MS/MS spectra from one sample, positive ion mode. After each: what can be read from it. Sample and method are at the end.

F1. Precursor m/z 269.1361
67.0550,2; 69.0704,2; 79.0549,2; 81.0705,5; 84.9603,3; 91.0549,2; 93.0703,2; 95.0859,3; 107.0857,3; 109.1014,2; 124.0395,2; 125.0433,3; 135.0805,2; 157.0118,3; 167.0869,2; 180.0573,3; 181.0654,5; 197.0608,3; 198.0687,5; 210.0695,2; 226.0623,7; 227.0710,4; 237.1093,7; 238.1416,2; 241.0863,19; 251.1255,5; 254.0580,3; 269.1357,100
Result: Best ion formula, uncertain: C12H22NaO5+. This ion alone may not settle the call. The spectrum may be mixed. RT = 5.6 min Collision energy 40.

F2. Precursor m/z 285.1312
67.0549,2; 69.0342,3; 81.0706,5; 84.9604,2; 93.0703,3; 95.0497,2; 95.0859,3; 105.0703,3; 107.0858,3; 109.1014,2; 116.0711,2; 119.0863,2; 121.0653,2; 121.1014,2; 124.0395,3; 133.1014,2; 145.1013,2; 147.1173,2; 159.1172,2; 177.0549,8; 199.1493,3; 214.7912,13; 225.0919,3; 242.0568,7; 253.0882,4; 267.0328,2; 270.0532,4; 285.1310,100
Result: Low-mass fragments fit 159.1172 C12H15+, 147.1173 C11H15+, 145.1013 C11H13+, 133.1014 C10H13+, 124.0395 C6H6NO2+, 121.1014 C9H13+, 121.0653 C8H9O+, 119.0863 C9H11+, 116.0711 C5H10NO2+, 109.1014 C8H13+, 107.0858 C8H11+, 105.0703 C8H9+, 95.0859 C7H11+, 95.0497 C6H7O+, 93.0703 C7H9+, 81.0706 C6H9+, 69.0342 C4H5O+, 67.0549 C5H7+. The spectrum may be mixed. RT = 5.6 min Collision energy 40.

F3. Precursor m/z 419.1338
55.0186,21 C3H3O+; 91.0546,15 C7H7+; 107.0493,14 C7H7O+; 133.0649,13 C9H9O+; 135.0441,17 C8H7O2+; 145.0645,21 C10H9O+; 149.0600,15 C9H9O2+; 151.0391,45 C8H7O3+; 153.0547,14 C8H9O3+; 161.0594,20 C10H9O2+; 163.0389,20 C9H7O3+; 167.0703,72 C9H11O3+; 168.0747,13; 173.0606,17 C11H9O2+; 177.0553,29 C10H9O3+; 181.0497,95 C9H9O4+; 191.0701,36 C11H11O3+; 195.0663,15 C10H11O4+; 205.0871,16 C12H13O3+; 209.0808,42 C11H13O4+; 221.0824,19 C12H13O4+ loss of C9H10O5; 223.0600,100 C11H11O5+ loss of C10H12O4; 233.0810,39 C13H13O4+ loss of C8H10O5; 249.1126,16 C14H17O4+ loss of C7H6O5; 273.1269,12 C20H17O+ loss of CH6O8; 277.0699,22; 300.9535,14; 401.1677,19
Result: Likely formula C21H22O9 ([M+H]+, ion C21H23O9+). The spectrum may be mixed. RT = 5.6 min Collision energy 40.

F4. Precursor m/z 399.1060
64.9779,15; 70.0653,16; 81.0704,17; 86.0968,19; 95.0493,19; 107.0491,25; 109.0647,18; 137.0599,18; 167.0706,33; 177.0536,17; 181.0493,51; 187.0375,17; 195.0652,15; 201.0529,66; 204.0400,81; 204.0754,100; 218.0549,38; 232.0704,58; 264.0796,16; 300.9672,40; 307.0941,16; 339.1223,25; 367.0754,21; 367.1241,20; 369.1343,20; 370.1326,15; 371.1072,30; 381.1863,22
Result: Low-mass fragments fit 95.0493 C6H7O+, 86.0968 C5H12N+, 81.0704 C6H9+, 70.0653 C4H8N+. The spectrum may be mixed. RT = 5.6 min Collision energy 40.

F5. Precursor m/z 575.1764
91.0547,16 C7H7+; 119.0493,27 C8H7O+; 147.0440,27 C9H7O2+; 175.0390,49 C10H7O3+; 207.0653,100 C11H11O4+; 413.2505,7
Result: Tentatively COC(=O)C1(O)CC(OC(=O)C=Cc2ccc(O)c(O)c2)C(O)C(OC(=O)C=Cc2cc(OC)c(O)c(OC)c2)C1 or a related isomer (C28H30O13, [M+H]+). The spectrum may be mixed. RT = 5.6 min Collision energy 40.

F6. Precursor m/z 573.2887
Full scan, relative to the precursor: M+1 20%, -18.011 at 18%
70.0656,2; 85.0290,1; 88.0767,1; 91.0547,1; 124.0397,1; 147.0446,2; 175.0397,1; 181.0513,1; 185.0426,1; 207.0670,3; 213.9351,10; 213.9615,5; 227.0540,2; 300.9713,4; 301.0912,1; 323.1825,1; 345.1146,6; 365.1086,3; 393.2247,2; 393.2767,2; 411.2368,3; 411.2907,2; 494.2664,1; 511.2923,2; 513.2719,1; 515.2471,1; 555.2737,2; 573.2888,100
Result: Neutral losses: C6H10O5 to 411.2368, C6H12O6 to 393.2247. Low-mass fragments fit 124.0397 C6H6NO2+, 91.0547 C7H7+, 85.0290 C4H5O2+, 70.0656 C4H8N+. RT = 5.6 min Collision energy 40.

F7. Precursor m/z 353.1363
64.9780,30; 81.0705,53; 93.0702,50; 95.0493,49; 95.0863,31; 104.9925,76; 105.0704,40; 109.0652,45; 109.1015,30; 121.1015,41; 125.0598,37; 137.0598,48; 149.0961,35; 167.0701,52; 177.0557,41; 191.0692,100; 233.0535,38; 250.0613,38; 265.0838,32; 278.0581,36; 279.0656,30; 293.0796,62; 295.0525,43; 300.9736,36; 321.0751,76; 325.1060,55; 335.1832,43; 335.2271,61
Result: Neutral losses: C2H4 to 325.1060. Low-mass fragments fit 121.1015 C9H13+, 109.1015 C8H13+, 109.0652 C7H9O+, 105.0704 C8H9+, 95.0863 C7H11+, 95.0493 C6H7O+, 93.0702 C7H9+, 81.0705 C6H9+. The spectrum may be mixed. RT = 5.6 min Collision energy 40.

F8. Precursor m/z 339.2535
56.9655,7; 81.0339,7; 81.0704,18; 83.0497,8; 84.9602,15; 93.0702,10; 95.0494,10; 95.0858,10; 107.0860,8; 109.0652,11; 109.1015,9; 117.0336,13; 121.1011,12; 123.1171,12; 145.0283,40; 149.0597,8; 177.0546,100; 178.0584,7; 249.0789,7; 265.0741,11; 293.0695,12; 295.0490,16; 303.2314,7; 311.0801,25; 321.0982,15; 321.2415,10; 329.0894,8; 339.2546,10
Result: The ion is C20H35O4+. This ion alone may not settle the call. The spectrum may be mixed. RT = 5.6 min Collision energy 40.

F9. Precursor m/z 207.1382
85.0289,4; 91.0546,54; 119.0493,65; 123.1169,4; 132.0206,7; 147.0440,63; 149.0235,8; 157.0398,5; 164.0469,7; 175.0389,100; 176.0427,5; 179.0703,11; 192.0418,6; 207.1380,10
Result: Best ion formula, uncertain: C13H19O2+. The spectrum may be mixed. RT = 5.6 min Collision energy 40.

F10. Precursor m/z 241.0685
58.0659,35; 69.0342,37 C4H5O+ loss of C5H9NaO5; 69.0706,26 C5H9+ loss of C4H5NaO6; 81.0705,26 C6H9+ loss of C3H5NaO6; 83.0497,26 C5H7O+ loss of C4H7NaO5; 83.0861,13 C6H11+ loss of C3H3NaO6; 85.0654,17 C5H9O+ loss of C4H5NaO5; 87.0446,14 C4H7O2+ loss of C5H7NaO4; 93.0705,34 C7H9+ loss of C2H5NaO6; 95.0860,25 C7H11+ loss of C2H3NaO6; 107.0860,15; 111.0807,37 C7H11O+ loss of C2H3NaO5; 121.1013,13; 129.0550,22 C6H9O3+ loss of C3H5NaO3; 129.0911,24 C7H13O2+ loss of C2HNaO4; 135.1169,16; 139.0756,14 C8H11O2+ loss of CH3NaO4; 143.0704,16 C7H11O3+ loss of C2H3NaO3; 157.0862,31 C8H13O3+ loss of CHNaO3; 159.1169,15; 167.0711,14 C9H11O3+ loss of H3NaO3; 177.1273,20; 181.0478,70 C7H10NaO4+ loss of C2H4O2; 184.0391,20; 195.1379,37; 223.1325,14; 229.0017,29; 241.0666,100 precursor
Result: Likely formula C9H14O6 ([M+Na]+, ion C9H14NaO6+). The spectrum may be mixed. RT = 5.6 min Collision energy 40.

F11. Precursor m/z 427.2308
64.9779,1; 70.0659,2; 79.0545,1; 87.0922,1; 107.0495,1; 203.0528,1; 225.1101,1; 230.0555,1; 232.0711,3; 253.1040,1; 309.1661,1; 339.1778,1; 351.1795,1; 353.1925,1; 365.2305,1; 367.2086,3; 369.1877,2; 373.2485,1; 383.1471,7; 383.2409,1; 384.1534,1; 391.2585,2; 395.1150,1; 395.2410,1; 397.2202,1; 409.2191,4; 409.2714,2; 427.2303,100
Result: Low-mass fragments fit 107.0495 C7H7O+, 87.0922 C4H11N2+, 79.0545 C6H7+, 70.0659 C4H8N+. The spectrum may be mixed. RT = 5.6 min Collision energy 40.

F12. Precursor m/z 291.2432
120.0810,6 C8H10N+ loss of C10H21NO; 163.1351,4; 176.1436,4 C12H18N+ loss of C6H13NO; 215.2020,5; 246.2214,9 C17H28N+ loss of CH3NO; 274.2165,49 C18H28NO+ loss of NH3; 275.2199,4; 291.2427,100 precursor
Result: Likely formula C18H30N2O ([M+H]+, ion C18H31N2O+). Class: Pyridines and derivatives. The spectrum may be mixed. RT = 5.6 min Collision energy 40.

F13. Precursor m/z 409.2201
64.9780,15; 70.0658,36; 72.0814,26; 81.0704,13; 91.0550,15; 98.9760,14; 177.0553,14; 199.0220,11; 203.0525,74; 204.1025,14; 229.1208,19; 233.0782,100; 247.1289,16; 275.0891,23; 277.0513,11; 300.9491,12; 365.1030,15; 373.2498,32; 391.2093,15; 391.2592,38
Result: Low-mass fragments fit 91.0550 C7H7+, 81.0704 C6H9+, 72.0814 C4H10N+, 70.0658 C4H8N+. The spectrum may be mixed. RT = 5.6 min Collision energy 40.

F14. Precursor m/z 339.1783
69.0341,7 C4H5O+; 69.0705,6 C5H9+; 81.0341,8 C5H5O+; 81.0703,13 C6H9+; 84.9603,10; 93.0703,7 C7H9+; 95.0494,11 C6H7O+; 95.0858,10 C7H11+; 107.0860,7 C8H11+; 109.0650,7 C7H9O+; 109.1017,9 C8H13+; 111.0807,6 C7H11O+; 117.0339,11 C8H5O+; 121.1014,9 C9H13+; 123.1175,7 C9H15+; 135.1168,5 C10H15+; 145.0283,41 C9H5O2+ loss of C7H23NaO4; 149.0598,6 C9H9O2+ loss of C7H19NaO4; 177.0547,93 C10H9O3+ loss of C6H19NaO3; 214.2098,17; 247.0742,5; 265.0813,6; 307.0894,9; 307.1566,8; 311.0822,10; 321.0966,13; 321.2417,7; 339.1778,100 precursor
Result: Best ion formula, uncertain: C16H28NaO6+. This ion alone may not settle the call. The spectrum may be mixed. RT = 5.6 min Collision energy 40.

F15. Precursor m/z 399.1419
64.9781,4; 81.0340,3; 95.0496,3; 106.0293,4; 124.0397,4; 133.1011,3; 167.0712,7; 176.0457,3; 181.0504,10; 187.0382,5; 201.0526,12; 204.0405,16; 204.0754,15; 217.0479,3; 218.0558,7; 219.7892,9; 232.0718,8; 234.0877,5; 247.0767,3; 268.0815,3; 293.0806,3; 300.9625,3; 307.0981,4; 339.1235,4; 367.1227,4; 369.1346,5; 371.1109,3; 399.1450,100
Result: Low-mass fragments fit 167.0712 C9H11O3+, 133.1011 C10H13+, 124.0397 C6H6NO2+, 95.0496 C6H7O+, 81.0340 C5H5O+. The spectrum may be mixed. RT = 5.6 min Collision energy 40.

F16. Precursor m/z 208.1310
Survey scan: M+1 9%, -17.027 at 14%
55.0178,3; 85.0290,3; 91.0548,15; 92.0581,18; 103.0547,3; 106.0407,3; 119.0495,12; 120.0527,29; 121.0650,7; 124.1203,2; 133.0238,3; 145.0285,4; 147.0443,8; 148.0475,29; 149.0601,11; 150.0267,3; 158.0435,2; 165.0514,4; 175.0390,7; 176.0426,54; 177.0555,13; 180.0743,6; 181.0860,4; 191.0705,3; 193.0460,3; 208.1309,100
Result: Low-mass fragments fit 55.0178 C3H3O+. RT = 5.6 min Collision energy 40.

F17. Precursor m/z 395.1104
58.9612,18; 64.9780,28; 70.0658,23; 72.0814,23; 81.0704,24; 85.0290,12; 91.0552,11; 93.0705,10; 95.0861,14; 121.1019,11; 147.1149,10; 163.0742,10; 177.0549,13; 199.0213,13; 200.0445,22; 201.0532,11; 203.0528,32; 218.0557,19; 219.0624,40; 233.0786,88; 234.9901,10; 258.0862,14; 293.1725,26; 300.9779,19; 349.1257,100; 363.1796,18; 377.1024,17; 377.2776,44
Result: Low-mass fragments fit 121.1019 C9H13+, 95.0861 C7H11+, 93.0705 C7H9+, 91.0552 C7H7+, 85.0290 C4H5O2+, 81.0704 C6H9+, 72.0814 C4H10N+, 70.0658 C4H8N+. The spectrum may be mixed. RT = 5.6 min Collision energy 40.

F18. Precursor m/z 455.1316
91.0547,10 C7H7+; 119.0493,20 C8H7O+; 147.0442,19 C9H7O2+; 175.0391,32 C10H7O3+; 207.0654,64 C11H11O4+; 230.0553,10 C11H11NaO4+•; 231.0643,3 C11H12NaO4+; 249.1135,3 C14H17O4+; 300.9662,3; 411.1243,6; 425.1212,11 C21H22NaO8+ loss of CH2O; 437.1243,3; 455.1305,100 precursor
Result: Best ion formula, uncertain: C22H24NaO9+. This ion alone may not settle the call. The spectrum may be mixed. RT = 5.6 min Collision energy 40.

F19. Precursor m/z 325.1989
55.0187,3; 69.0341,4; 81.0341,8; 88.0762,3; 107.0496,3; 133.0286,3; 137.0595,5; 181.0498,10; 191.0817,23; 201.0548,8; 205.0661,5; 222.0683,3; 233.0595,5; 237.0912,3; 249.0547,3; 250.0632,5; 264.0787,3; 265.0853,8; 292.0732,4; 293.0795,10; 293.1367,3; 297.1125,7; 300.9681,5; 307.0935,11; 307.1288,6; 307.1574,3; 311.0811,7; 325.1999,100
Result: Low-mass fragments fit 107.0496 C7H7O+, 88.0762 C4H10NO+, 81.0341 C5H5O+, 69.0341 C4H5O+, 55.0187 C3H3O+. The spectrum may be mixed. RT = 5.6 min Collision energy 40.

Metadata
Species: Triticum aestivum
Instrument: Thermo Q Exactive HF-X Orbitrap
Sample metadata: extract: 80% methanol; method: positive polarity, C18; material: grain; strain: Zhengmai 7698; chromatography: Reversed phase; Thermo Hypersil GOLD C18 (100 x 2.1mm, 1.9um); cultivar: ZM7698
Project: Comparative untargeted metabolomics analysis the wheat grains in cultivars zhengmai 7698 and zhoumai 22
